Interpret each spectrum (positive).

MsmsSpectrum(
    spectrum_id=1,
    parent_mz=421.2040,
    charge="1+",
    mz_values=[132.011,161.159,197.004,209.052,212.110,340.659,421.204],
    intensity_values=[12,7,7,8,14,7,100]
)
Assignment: Tentative composition C17H34NaO10+. This ion alone may not settle the call. Retention time: 2.7 min.

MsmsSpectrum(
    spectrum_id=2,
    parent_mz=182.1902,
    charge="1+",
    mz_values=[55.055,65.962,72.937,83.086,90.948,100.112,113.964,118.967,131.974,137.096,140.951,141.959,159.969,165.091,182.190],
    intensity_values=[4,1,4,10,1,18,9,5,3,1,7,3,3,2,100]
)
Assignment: Composition C12H24N+; not identified further. Retention time: 2.9 min.

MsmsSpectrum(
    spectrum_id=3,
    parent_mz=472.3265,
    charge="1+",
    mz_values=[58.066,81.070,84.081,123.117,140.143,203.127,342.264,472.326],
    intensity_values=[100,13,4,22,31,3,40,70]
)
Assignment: Candidate ion formulas, none certain: C25H46NO7+ 0.88. Assuming C25H46NO7+: fragments: 342.264 C19H36NO4+, 140.143 C9H18N+, 123.117 C9H15+, 81.070 C6H9+, 58.066 C3H8N+. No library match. Retention time: 4.1 min.

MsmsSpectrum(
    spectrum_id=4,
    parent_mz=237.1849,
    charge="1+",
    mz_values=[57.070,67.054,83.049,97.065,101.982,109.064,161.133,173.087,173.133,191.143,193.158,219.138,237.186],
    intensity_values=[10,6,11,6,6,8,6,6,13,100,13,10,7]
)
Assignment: C15H25O2+; most likely C15H24O2 as [M+H]+. No structure assigned. Estimated probability 0.88. Retention time: 4.8 min.
Fragment ions: m/z 57.070 C4H9+; m/z 67.054 C5H7+; m/z 83.049 C5H7O+; m/z 97.065 C6H9O+; m/z 109.064 C7H9O+; m/z 161.133 C12H17+ loss of C3H8O2; m/z 173.133 C13H17+ loss of C2H8O2; m/z 191.143 C13H19O+ loss of C2H6O; m/z 193.158 C13H21O+ loss of C2H4O; m/z 237.186 precursor
Chance of each structure for C15H24O2 [M+H]+: Geranyl tiglate, CC=C(C)C(=O)OCC=C(C)CCC=C(C)C (39%); 3,7-dimethylocta-2,4,6-trienyl 3-methylbutanoate, CC(C)=CC=CC(C)=CCOC(=O)CC(C)C (5%); [(2E,4E)-deca-2,4-dienyl] (E)-2-methylbut-2-enoate, CC=C(C)C(=O)OCC=CC=CCCCCC (3%); none of these (53%)

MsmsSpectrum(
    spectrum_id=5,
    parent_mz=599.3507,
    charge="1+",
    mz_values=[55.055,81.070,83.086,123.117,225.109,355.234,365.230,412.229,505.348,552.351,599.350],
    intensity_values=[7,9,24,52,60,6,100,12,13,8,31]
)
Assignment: Fragments with one fitting formula: 123.117 C9H15+, 83.086 C6H11+, 81.070 C6H9+, 55.055 C4H7+. Candidate ion formulas, none certain: C28H52N2NaO10+ 0.08. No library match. Retention time: 6.6 min.

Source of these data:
Organism: Homo sapiens
MS platform: Q Exactive
Method: C18 positive mode Q Exactive
Clinical group: sleep deprivation
Sampling clock time: 23:15
Extract: methanol-water (4:1)
Material: blood plasma
Time: Visit1
Data set: ONR Primary - Human-Plasma
Keywords: GNPS, metabolomics, sleep, humans
